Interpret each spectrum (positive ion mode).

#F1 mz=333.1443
162.0919:6[C10H12NO+] 174.0917:7[C11H12NO+] 190.0850:8[C11H12NO2+] 191.0809:26[C10H11N2O2+] 215.1171:9[C13H15N2O+] 216.1003:16[C13H14NO2+] 231.1128:7[C13H15N2O2+] 232.1203:6[C13H16N2O2+•] 255.1131:18[C15H15N2O2+ (loss of C2H6O3)] 301.1174:32[C16H17N2O4+ (loss of CH4O)] 302.1214:7 315.1347:13[C17H19N2O4+ (loss of H2O)] 331.2096:26 333.1446:100[precursor]
Which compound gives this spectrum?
C17H21N2O5+; most likely C17H20N2O5 as [M+H]+. No structure assigned. A better scan would help confirm this. Observed at 3.5 min.

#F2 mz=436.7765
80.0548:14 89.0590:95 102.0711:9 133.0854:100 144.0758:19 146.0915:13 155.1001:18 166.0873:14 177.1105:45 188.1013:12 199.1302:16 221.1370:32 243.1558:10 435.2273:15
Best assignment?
Fragments with one fitting formula: 146.0915 C5H12N3O2+, 144.0758 C5H10N3O2+, 89.0590 C4H9O2+. Commonly read as 89.0590 (polyethylene glycol unit), though other structures fit. No confident formula. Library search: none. Observed at 3.5 min.

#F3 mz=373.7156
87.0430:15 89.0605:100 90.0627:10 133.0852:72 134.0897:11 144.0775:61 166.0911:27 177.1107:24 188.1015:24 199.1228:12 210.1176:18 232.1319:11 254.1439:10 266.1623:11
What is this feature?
Fragments with one fitting formula: 89.0605 C4H9O2+, 87.0430 C4H7O2+. Commonly read as 89.0605 (polyethylene glycol unit), though other structures fit. No confident formula. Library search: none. Observed at 3.3 min.

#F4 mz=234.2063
91.0562:4 118.0856:3[C5H12NO2+] 122.0795:3 158.1395:5 159.0095:3 186.1848:32[C11H24NO+ (loss of CH4O2)] 187.2028:6 191.0854:3 216.1953:2[C12H26NO2+ (loss of H2O)] 228.9566:2 230.7507:3 234.2064:100[precursor]
Which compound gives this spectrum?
Tentative composition C12H28NO3+. Observed at 3.6 min.

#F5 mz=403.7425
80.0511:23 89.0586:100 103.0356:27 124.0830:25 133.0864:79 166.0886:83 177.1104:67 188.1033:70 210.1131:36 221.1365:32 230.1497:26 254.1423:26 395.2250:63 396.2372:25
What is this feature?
Fragments with one fitting formula: 133.0864 C6H13O3+, 89.0586 C4H9O2+. Commonly read as 133.0864 (polyethylene glycol unit), 89.0586 (polyethylene glycol unit), though other structures fit. No confident formula. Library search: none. Observed at 3.4 min.

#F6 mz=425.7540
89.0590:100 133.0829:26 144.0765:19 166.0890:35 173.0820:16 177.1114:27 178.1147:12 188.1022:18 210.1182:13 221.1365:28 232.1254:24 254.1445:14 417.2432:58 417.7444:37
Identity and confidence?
Fragments with one fitting formula: 89.0590 C4H9O2+. Commonly read as 89.0590 (polyethylene glycol unit), though other structures fit. No confident formula. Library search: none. Observed at 3.4 min.

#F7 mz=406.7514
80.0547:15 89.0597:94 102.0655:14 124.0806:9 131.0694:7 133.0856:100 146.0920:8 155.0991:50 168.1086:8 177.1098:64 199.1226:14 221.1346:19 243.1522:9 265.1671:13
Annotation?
Fragments with one fitting formula: 102.0655 C3H8N3O+, 89.0597 C4H9O2+. Commonly read as 89.0597 (polyethylene glycol unit), though other structures fit. No confident formula. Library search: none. Observed at 3.4 min.

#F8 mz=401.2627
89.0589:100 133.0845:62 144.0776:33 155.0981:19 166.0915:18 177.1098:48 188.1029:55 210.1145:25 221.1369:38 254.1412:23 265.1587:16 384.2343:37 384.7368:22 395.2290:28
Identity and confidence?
Neutral losses: NH3 to 384.2343. Fragments with one fitting formula: 89.0589 C4H9O2+. Commonly read as 89.0589 (polyethylene glycol unit), though other structures fit. No confident formula. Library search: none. Observed at 3.4 min.

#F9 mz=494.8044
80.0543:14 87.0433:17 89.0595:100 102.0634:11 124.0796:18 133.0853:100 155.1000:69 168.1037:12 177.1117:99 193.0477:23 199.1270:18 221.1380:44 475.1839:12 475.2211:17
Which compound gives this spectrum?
Fragments with one fitting formula: 89.0595 C4H9O2+, 87.0433 C4H7O2+. Commonly read as 89.0595 (polyethylene glycol unit), though other structures fit. No confident formula. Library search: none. Observed at 3.6 min.

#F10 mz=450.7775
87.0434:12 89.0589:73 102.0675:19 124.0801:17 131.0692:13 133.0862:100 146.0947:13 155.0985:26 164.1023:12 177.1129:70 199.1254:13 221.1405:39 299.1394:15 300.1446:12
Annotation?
Fragments with one fitting formula: 133.0862 C6H13O3+, 89.0589 C4H9O2+, 87.0434 C4H7O2+. Commonly read as 133.0862 (polyethylene glycol unit), 89.0589 (polyethylene glycol unit), though other structures fit. No confident formula. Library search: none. Observed at 3.5 min.

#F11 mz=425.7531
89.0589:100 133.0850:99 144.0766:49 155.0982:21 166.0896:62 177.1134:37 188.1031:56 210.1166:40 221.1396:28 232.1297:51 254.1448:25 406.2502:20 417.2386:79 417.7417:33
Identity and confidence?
Fragments with one fitting formula: 89.0589 C4H9O2+. Commonly read as 89.0589 (polyethylene glycol unit), though other structures fit. No confident formula. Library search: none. Observed at 3.4 min.

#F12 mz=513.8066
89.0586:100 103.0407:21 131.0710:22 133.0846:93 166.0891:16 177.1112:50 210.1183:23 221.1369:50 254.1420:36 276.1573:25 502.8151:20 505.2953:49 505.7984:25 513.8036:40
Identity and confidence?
Fragments with one fitting formula: 131.0710 C6H11O3+, 89.0586 C4H9O2+. Commonly read as 89.0586 (polyethylene glycol unit), though other structures fit. No confident formula. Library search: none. Observed at 3.6 min.

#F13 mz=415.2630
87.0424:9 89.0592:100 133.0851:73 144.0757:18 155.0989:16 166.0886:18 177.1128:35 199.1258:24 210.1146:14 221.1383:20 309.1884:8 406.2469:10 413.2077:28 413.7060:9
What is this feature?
Fragments with one fitting formula: 144.0757 C5H10N3O2+, 89.0592 C4H9O2+. Commonly read as 89.0592 (polyethylene glycol unit), though other structures fit. No confident formula. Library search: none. Observed at 3.4 min.

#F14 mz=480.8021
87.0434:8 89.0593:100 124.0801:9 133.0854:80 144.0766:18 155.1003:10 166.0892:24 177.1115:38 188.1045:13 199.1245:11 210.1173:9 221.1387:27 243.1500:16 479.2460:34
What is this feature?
Fragments with one fitting formula: 89.0593 C4H9O2+, 87.0434 C4H7O2+. Commonly read as 89.0593 (polyethylene glycol unit), though other structures fit. No confident formula. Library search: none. Observed at 3.5 min.

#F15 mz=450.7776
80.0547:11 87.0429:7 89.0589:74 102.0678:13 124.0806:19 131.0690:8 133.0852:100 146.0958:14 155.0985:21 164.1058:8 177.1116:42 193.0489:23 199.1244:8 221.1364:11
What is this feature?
Fragments with one fitting formula: 146.0958 C10H12N+, 89.0589 C4H9O2+, 87.0429 C4H7O2+. Commonly read as 89.0589 (polyethylene glycol unit), though other structures fit. No confident formula. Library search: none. Observed at 3.5 min.

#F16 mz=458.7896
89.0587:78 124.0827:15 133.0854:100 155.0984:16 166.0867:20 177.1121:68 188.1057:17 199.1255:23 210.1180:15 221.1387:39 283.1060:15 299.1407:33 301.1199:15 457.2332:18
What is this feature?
Fragments with one fitting formula: 166.0867 C9H12NO2+, 89.0587 C4H9O2+. Commonly read as 89.0587 (polyethylene glycol unit), though other structures fit. No confident formula. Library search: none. Observed at 3.5 min.

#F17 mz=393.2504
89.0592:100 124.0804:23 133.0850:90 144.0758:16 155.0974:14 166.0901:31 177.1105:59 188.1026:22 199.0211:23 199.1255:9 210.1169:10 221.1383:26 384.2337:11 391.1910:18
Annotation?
Fragments with one fitting formula: 144.0758 C5H10N3O2+, 89.0592 C4H9O2+. Commonly read as 89.0592 (polyethylene glycol unit), though other structures fit. No confident formula. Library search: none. Observed at 3.4 min.

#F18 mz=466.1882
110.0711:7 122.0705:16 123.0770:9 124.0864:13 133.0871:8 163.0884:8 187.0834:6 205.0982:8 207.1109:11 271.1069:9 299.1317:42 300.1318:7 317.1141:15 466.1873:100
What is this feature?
Fragments with one fitting formula: 124.0864 C6H10N3+, 122.0705 C6H8N3+. Ranked ion formulas (unconfirmed): C24H25FN5O4+ (92% of fragment height). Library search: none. Observed at 3.4 min.

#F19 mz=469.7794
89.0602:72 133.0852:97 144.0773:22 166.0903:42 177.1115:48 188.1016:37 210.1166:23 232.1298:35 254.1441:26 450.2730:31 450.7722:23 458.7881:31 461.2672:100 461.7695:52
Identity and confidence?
Fragments with one fitting formula: 89.0602 C4H9O2+. Commonly read as 89.0602 (polyethylene glycol unit), though other structures fit. No confident formula. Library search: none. Observed at 3.5 min.

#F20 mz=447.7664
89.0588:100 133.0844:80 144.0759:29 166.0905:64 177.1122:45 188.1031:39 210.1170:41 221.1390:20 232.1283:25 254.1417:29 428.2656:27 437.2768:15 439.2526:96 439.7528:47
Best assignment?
Fragments with one fitting formula: 144.0759 C5H10N3O2+, 89.0588 C4H9O2+. Commonly read as 89.0588 (polyethylene glycol unit), though other structures fit. No confident formula. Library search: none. Observed at 3.5 min.

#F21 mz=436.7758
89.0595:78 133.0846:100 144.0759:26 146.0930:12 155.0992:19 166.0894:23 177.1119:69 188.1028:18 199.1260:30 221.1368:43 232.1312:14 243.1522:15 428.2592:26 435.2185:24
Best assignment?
Fragments with one fitting formula: 144.0759 C5H10N3O2+, 89.0595 C4H9O2+. Commonly read as 89.0595 (polyethylene glycol unit), though other structures fit. No confident formula. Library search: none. Observed at 3.5 min.

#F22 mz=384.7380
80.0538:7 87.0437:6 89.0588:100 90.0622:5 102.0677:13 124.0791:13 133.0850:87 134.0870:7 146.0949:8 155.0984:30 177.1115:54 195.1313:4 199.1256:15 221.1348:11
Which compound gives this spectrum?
Fragments with one fitting formula: 89.0588 C4H9O2+, 87.0437 C4H7O2+. Commonly read as 89.0588 (polyethylene glycol unit), though other structures fit. No confident formula. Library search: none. Observed at 3.4 min.

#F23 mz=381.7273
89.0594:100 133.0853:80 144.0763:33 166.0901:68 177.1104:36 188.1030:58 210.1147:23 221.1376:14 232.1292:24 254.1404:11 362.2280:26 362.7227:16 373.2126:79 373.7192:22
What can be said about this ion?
Fragments with one fitting formula: 89.0594 C4H9O2+. Commonly read as 89.0594 (polyethylene glycol unit), though other structures fit. No confident formula. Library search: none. Observed at 3.3 min.

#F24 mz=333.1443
136.0750:10[C8H10NO+] 138.0538:5[C7H8NO2+] 148.0754:5[C9H10NO+] 174.0895:9 190.0853:10[C11H12NO2+] 191.0800:24[C10H11N2O2+] 198.0772:6[C12H10N2O+•] 212.0910:6[C10H14NO4+] 215.1181:9[C13H15N2O+] 216.1014:14[C13H14NO2+] 231.1127:7[C13H15N2O2+] 315.1347:12[C17H19N2O4+ (loss of H2O)] 331.2102:26 333.1454:100[precursor]
Annotation?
C17H21N2O5+; most likely C17H20N2O5 as [M+H]+. No structure assigned. Observed at 3.5 min.

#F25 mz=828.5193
87.0409:6 89.0593:37[C4H9O2+] 133.0872:32 177.1123:25[C8H17O4+] 221.1408:7[C13H19NO2+•] 283.1221:6 345.1543:5[C16H25O8+] 397.2507:5[C29H33O+] 629.6115:5 631.7606:4 811.4974:8 811.5314:7 812.4769:6 828.5142:100[precursor]
Which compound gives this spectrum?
Tentative composition C36H78NO19+. Observed at 3.4 min.
Ranked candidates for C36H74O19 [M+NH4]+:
OCCOCCOCCOCCOCCOCCOCCOCCOCCOCCOCCOCCOCCOCCOCCOCCOCCOCCO: 44%
something else: 56%

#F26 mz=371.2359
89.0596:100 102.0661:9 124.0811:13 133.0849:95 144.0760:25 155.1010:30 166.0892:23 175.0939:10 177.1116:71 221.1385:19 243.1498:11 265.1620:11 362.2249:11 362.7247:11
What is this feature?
Fragments with one fitting formula: 144.0760 C5H10N3O2+, 89.0596 C4H9O2+. Commonly read as 89.0596 (polyethylene glycol unit), though other structures fit. No confident formula. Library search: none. Observed at 3.3 min.

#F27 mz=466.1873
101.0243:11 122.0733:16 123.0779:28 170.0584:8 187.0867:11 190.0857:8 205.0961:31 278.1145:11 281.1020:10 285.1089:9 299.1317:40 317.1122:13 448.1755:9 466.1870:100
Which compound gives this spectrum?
Neutral losses: H2O to 448.1755. No confident formula. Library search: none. Observed at 3.4 min.

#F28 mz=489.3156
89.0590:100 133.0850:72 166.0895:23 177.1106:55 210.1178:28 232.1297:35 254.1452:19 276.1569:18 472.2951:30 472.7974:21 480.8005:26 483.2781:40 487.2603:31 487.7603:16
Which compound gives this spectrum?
Fragments with one fitting formula: 89.0590 C4H9O2+. Commonly read as 89.0590 (polyethylene glycol unit), though other structures fit. No confident formula. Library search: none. Observed at 3.5 min.

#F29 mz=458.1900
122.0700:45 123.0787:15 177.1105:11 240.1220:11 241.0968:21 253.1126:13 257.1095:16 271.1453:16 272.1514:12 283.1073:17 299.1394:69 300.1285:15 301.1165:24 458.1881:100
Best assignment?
No confident formula. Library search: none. Observed at 3.6 min.

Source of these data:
Species: Homo sapiens
MS platform: maXis impact HD
Method: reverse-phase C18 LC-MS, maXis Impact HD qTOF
Material: stool (fecal swab)
Extract: 90% ethanol-water
Title: American Gut Phase 1 - Metabolomics
Repository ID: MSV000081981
